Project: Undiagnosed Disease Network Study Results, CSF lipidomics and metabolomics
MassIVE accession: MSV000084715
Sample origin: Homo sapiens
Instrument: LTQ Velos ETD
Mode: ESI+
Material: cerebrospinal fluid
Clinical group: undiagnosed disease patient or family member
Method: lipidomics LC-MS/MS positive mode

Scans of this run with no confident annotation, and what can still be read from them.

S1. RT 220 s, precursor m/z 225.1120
225.1122; 999 <C12H17O4+ (precursor)> | 207.1508; 7 | 179.1119; 6 | 166.9573; 42 | 166.0583; 7 | 165.0542; 32 <C9H9O3+> | 153.0909; 56 <C9H13O2+> | 151.1143; 5 | 135.0801; 18 <C9H11O+> | 128.9706; 5 | 125.0962; 15 <C8H13O+> | 125.0712; 9 | 123.0803; 30 <C8H11O+> | 121.0649; 7 <C8H9O+> | 111.0801; 9 <C7H11O+> | 109.1011; 11 <C8H13+> | 109.0648; 7 <C7H9O+> | 107.0854; 32 <C8H11+> | 99.0802; 107 <C6H11O+> | 97.0645; 21 <C6H9O+> | 95.0850; 11 <C7H11+>
Interpretation: Ion formula probably C12H17O4+. This scan alone may not settle the call.

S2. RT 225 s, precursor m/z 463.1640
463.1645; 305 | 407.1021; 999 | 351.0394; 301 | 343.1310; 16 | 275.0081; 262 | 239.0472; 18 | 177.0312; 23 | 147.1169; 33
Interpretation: Formula candidates: C20H33O8P2+ (100% of fragment height). Neutral losses: C4H8 to 407.1021.

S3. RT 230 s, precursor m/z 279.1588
279.1580; 61 <C16H23O4+ (precursor)> | 260.8629; 40 | 206.0701; 19 | 172.2176; 16 | 149.0233; 999 <C8H5O3+> | 143.0541; 15 | 133.0645; 22 | 129.0544; 38 | 109.1012; 27 | 107.0677; 15 | 95.0853; 38
Interpretation: [M+H]+ of C16H22O4; a weak lead is Dibutyl phthalate, CCCCOC(=O)c1ccccc1C(=O)OCCCC or something close to it. Class: Benzene and substituted derivatives.
Ranked candidates for C16H22O4 [M+H]+: Dibutyl phthalate, CCCCOC(=O)c1ccccc1C(=O)OCCCC: 51%; Diisobutyl phthalate, CC(C)COC(=O)c1ccccc1C(=O)OCC(C)C: 7%; MEHP, CCCCC(CC)COC(=O)c1ccccc1C(=O)O: 5%; not listed: 37%

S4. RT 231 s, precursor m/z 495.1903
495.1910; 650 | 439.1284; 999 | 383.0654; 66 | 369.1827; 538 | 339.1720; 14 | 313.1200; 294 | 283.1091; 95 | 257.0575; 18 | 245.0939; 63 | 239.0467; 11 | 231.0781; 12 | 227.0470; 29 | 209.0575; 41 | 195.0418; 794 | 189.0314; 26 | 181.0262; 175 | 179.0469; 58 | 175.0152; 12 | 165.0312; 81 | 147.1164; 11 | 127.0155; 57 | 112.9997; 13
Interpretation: Formula candidates: C21H37O9P2+ (100% of fragment height). Top candidate: [M+H]+ of C21H36O9P2. Assuming C21H37O9P2+: fragments: 439.1284 C17H29O9P2+, 383.0654 C13H21O9P2+, 369.1827 C19H30O5P+, 313.1200 C15H22O5P+, 283.1091 C14H20O4P+, 245.0939 C11H18O4P+, 209.0575 C7H14O5P+, 195.0418 C6H12O5P+, 181.0262 C5H10O5P+, 179.0469 C6H12O4P+, 165.0312 C5H10O4P+, 127.0155 C2H8O4P+. Neutral losses: C4H8 to 439.1284.

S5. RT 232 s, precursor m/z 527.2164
527.2162; 34 <C22H41O10P2+ (precursor)> | 401.2090; 866 <C20H34O6P+> | 371.1977; 17 | 345.1455; 22 | 315.1362; 13 | 313.1563; 12 | 301.1563; 40 | 297.1258; 13 | 245.0939; 511 <C11H18O4P+> | 241.0627; 232 <C11H14O4P+> | 227.0681; 999 <C7H16O6P+> | 197.0574; 183 <C6H14O5P+> | 189.0313; 204 <C7H10O4P+> | 179.0469; 101 <C6H12O4P+> | 127.0155; 619 <C2H8O4P+> | 101.0595; 41 <C5H9O2+>
Interpretation: C22H41O10P2+; most likely C22H40O10P2 as [M+H]+. No structure assigned.
Ranked candidates for C22H40O10P2 [M+H]+: COP(=O)(OC)OCC(CO)(CO)COP(=O)(OC)Oc1ccc(C(C)(C)C)cc1C(C)(C)C (in silico): 14%; not listed: 86%

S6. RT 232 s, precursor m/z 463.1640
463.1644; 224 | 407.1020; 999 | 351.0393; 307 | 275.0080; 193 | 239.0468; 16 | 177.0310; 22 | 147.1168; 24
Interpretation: Formula candidates: C20H33O8P2+ (100% of fragment height). Neutral losses: C4H8 to 407.1020.

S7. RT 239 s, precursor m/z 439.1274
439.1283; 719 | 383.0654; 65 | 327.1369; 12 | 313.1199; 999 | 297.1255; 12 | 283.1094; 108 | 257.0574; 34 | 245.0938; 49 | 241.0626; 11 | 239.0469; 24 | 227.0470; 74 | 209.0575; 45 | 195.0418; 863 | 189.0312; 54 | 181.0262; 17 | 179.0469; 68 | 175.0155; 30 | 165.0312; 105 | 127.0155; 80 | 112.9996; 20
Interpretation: Formula candidates: C23H25ClNaO5+ (100% of fragment height).

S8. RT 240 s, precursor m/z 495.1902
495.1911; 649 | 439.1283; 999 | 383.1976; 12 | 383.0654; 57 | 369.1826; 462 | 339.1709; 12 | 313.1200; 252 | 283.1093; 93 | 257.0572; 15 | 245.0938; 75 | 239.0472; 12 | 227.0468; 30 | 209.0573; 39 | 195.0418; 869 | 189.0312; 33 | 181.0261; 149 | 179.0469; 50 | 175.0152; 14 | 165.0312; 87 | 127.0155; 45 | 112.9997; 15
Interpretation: Formula candidates: C21H37O9P2+ (100% of fragment height). Top candidate: [M+H]+ of C21H36O9P2. Assuming C21H37O9P2+: assigned ions: 439.1283 C17H29O9P2+, 383.0654 C13H21O9P2+, 369.1826 C19H30O5P+, 313.1200 C15H22O5P+, 283.1093 C14H20O4P+, 245.0938 C11H18O4P+, 195.0418 C6H12O5P+, 181.0261 C5H10O5P+, 179.0469 C6H12O4P+, 165.0312 C5H10O4P+, 127.0155 C2H8O4P+. Neutral losses: C4H8 to 439.1283.

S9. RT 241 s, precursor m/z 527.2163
527.2177; 33 <C22H41O10P2+ (precursor)> | 401.2091; 936 <C20H34O6P+> | 371.1994; 13 | 345.1466; 22 | 315.1352; 13 | 313.1558; 10 | 301.1566; 38 | 297.1248; 15 | 245.0940; 518 <C11H18O4P+> | 241.0628; 236 <C11H14O4P+> | 227.0682; 999 <C7H16O6P+> | 197.0575; 183 <C6H14O5P+> | 189.0313; 204 <C7H10O4P+> | 179.0470; 107 <C6H12O4P+> | 127.0155; 633 <C2H8O4P+> | 101.0596; 42 <C5H9O2+>
Interpretation: C22H41O10P2+; most likely C22H40O10P2 as [M+H]+. No structure assigned.
Ranked candidates for C22H40O10P2 [M+H]+: COP(=O)(OC)OCC(CO)(CO)COP(=O)(OC)Oc1ccc(C(C)(C)C)cc1C(C)(C)C (in silico): 14%; not listed: 86%

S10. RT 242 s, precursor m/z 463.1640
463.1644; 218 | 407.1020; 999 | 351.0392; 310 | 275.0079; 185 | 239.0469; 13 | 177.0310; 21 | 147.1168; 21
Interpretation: Formula candidates: C20H33O8P2+ (100% of fragment height). Neutral losses: C4H8 to 407.1020.

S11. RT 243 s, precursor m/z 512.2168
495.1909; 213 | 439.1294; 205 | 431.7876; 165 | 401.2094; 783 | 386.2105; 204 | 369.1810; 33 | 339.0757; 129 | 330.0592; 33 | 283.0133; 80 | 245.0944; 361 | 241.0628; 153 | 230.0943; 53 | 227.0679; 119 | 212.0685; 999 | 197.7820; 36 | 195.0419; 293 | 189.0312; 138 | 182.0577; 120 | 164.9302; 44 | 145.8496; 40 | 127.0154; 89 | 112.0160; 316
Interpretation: Formula candidates: C21H40NO9P2+ (88% of fragment height); C30H30N3O5+ (85% of fragment height). Assuming C21H40NO9P2+: fragment formulas: 495.1909 C21H37O9P2+, 439.1294 C17H29O9P2+, 401.2094 C20H34O6P+, 386.2105 C19H33NO5P+, 339.0757 C12H21O7P2+, 283.0133 C8H13O7P2+, 245.0944 C11H18O4P+, 241.0628 C11H14O4P+, 230.0943 C10H17NO3P+, 227.0679 C7H16O6P+, 212.0685 C6H15NO5P+, 195.0419 C6H12O5P+, 189.0312 C7H10O4P+, 182.0577 C5H13NO4P+, 127.0154 C2H8O4P+. Neutral losses: NH3 to 495.1909.

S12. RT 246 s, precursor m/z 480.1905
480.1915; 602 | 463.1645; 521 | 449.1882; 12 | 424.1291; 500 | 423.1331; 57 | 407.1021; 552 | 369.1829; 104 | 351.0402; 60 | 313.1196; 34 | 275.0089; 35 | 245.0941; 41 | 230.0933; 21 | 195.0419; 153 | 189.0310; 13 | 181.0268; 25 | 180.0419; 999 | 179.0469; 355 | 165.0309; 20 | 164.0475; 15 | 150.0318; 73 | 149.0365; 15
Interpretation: Formula candidates: C29H26N3O4+ (93% of fragment height); C24H31N3NaO4S+ (100% of fragment height). Assuming C29H26N3O4+: fragments: 463.1645 C29H23N2O4+, 424.1291 C25H18N3O4+, 423.1331 C26H19N2O4+, 407.1021 C25H15N2O4+. Neutral losses: NH3 to 463.1645, C4H8 to 424.1291.

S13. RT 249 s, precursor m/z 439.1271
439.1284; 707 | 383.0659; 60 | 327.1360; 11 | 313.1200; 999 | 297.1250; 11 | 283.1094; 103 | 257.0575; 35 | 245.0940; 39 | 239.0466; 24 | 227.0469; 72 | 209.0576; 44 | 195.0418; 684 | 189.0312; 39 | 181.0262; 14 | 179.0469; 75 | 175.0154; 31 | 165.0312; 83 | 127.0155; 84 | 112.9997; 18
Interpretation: Formula candidates: C17H29O9P2+ (100% of fragment height); C22H25NaO6P+ (100% of fragment height). Top candidate: [M+H]+ of C17H28O9P2. Assuming C17H29O9P2+: main product ions: 383.0659 C13H21O9P2+, 313.1200 C15H22O5P+, 283.1094 C14H20O4P+, 227.0469 C10H12O4P+, 209.0576 C7H14O5P+, 195.0418 C6H12O5P+, 179.0469 C6H12O4P+, 165.0312 C5H10O4P+, 127.0155 C2H8O4P+.

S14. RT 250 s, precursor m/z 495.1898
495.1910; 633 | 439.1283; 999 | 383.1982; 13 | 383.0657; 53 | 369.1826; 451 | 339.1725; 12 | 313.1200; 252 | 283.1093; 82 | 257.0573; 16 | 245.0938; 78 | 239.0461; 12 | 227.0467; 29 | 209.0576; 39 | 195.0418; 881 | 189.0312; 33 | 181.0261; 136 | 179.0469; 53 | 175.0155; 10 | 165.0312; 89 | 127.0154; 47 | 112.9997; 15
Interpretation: Formula candidates: C21H37O9P2+ (100% of fragment height). Top candidate: [M+H]+ of C21H36O9P2. Assuming C21H37O9P2+: fragments: 439.1283 C17H29O9P2+, 383.0657 C13H21O9P2+, 369.1826 C19H30O5P+, 313.1200 C15H22O5P+, 283.1093 C14H20O4P+, 245.0938 C11H18O4P+, 195.0418 C6H12O5P+, 181.0261 C5H10O5P+, 179.0469 C6H12O4P+, 165.0312 C5H10O4P+, 127.0154 C2H8O4P+. Neutral losses: C4H8 to 439.1283.

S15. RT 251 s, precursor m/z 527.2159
527.2175; 33 <C22H41O10P2+ (precursor)> | 401.2089; 925 <C20H34O6P+> | 371.1979; 11 | 345.1461; 24 | 315.1364; 14 | 313.1566; 11 | 301.1561; 30 | 297.1249; 12 | 245.0938; 513 <C11H18O4P+> | 241.0626; 236 <C11H14O4P+> | 227.0681; 999 <C7H16O6P+> | 197.0574; 185 <C6H14O5P+> | 189.0312; 193 <C7H10O4P+> | 179.0469; 101 <C6H12O4P+> | 127.0155; 619 <C2H8O4P+> | 101.0595; 44 <C5H9O2+>
Interpretation: C22H41O10P2+; most likely C22H40O10P2 as [M+H]+. No structure assigned.
Ranked candidates for C22H40O10P2 [M+H]+: COP(=O)(OC)OCC(CO)(CO)COP(=O)(OC)Oc1ccc(C(C)(C)C)cc1C(C)(C)C (in silico): 14%; not listed: 86%

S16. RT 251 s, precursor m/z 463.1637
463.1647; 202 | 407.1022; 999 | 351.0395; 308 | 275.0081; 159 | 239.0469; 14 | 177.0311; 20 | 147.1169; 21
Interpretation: Formula candidates: C20H33O8P2+ (100% of fragment height). Neutral losses: C4H8 to 407.1022.

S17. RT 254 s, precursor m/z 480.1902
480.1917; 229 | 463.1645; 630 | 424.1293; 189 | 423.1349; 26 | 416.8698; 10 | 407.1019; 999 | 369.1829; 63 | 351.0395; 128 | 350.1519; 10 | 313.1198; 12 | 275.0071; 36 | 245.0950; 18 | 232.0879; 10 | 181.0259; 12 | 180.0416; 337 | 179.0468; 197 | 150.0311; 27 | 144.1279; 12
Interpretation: Neutral losses: NH3 to 463.1645, C4H8 to 424.1293.

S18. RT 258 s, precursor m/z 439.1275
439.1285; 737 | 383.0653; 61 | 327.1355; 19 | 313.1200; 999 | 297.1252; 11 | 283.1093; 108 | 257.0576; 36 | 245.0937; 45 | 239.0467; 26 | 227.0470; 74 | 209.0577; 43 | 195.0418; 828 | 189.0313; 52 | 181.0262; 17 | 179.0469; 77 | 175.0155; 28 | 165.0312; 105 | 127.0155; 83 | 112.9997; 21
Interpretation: Formula candidates: C23H25ClNaO5+ (100% of fragment height).

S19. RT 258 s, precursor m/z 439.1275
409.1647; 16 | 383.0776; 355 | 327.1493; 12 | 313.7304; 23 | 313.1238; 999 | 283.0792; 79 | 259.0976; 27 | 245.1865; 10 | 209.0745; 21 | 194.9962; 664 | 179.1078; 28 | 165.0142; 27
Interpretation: Formula candidates: C18H23N4O7S+ (90% of fragment height).

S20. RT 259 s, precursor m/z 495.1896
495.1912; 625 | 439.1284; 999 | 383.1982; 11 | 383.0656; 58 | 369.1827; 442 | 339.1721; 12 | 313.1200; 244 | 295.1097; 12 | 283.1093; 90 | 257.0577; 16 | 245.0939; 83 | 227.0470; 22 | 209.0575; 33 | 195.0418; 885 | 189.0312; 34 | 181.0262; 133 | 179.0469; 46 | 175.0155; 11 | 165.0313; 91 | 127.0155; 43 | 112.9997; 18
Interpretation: Formula candidates: C21H37O9P2+ (100% of fragment height). Top candidate: [M+H]+ of C21H36O9P2. Assuming C21H37O9P2+: main product ions: 439.1284 C17H29O9P2+, 383.0656 C13H21O9P2+, 369.1827 C19H30O5P+, 313.1200 C15H22O5P+, 283.1093 C14H20O4P+, 245.0939 C11H18O4P+, 195.0418 C6H12O5P+, 181.0262 C5H10O5P+, 179.0469 C6H12O4P+, 165.0313 C5H10O4P+, 127.0155 C2H8O4P+. Neutral losses: C4H8 to 439.1284.

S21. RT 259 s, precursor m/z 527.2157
527.2167; 38 <C22H41O10P2+ (precursor)> | 401.2087; 926 <C20H34O6P+> | 371.1982; 15 | 345.1457; 25 | 315.1345; 10 | 313.1562; 11 | 301.1560; 32 | 297.1250; 16 | 245.0937; 525 <C11H18O4P+> | 241.0625; 229 <C11H14O4P+> | 227.0680; 999 <C7H16O6P+> | 197.0573; 179 <C6H14O5P+> | 189.0311; 214 <C7H10O4P+> | 179.0468; 110 <C6H12O4P+> | 127.0154; 635 <C2H8O4P+> | 101.0595; 37
Interpretation: C22H41O10P2+; most likely C22H40O10P2 as [M+H]+. No structure assigned.
Ranked candidates for C22H40O10P2 [M+H]+: COP(=O)(OC)OCC(CO)(CO)COP(=O)(OC)Oc1ccc(C(C)(C)C)cc1C(C)(C)C (in silico): 14%; not listed: 86%

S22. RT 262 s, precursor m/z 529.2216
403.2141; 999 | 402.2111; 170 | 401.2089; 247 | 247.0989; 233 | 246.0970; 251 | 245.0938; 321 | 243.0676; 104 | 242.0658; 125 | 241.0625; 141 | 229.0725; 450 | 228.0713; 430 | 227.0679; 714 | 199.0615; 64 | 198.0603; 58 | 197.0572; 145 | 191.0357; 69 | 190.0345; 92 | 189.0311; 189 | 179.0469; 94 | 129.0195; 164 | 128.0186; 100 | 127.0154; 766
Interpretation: Ion formula probably C22H41O10P2+. The selected precursor is its M+2 isotope peak.
